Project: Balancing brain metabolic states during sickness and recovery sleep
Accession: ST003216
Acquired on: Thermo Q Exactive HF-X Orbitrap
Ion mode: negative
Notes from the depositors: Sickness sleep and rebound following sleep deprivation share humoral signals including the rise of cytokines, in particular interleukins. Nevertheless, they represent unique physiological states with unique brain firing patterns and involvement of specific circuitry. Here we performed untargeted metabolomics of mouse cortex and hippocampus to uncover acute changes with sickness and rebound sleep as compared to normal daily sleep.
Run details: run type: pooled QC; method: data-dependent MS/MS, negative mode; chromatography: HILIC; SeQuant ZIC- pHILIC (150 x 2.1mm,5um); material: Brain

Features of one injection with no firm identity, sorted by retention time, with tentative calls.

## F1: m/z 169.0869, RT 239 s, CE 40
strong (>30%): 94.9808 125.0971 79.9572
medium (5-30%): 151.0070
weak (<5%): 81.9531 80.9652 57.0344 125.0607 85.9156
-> Ion formula C9H13O3-; adduct and structure open. This scan alone may not settle the call. The spectrum may be mixed.

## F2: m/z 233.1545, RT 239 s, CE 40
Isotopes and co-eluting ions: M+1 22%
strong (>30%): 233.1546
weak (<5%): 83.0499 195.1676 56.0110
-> Ion formula C15H21O2-; adduct and structure open.

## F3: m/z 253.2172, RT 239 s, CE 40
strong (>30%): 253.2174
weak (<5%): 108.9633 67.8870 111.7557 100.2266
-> Ion formula C16H29O2-; adduct and structure open. This scan alone may not settle the call.
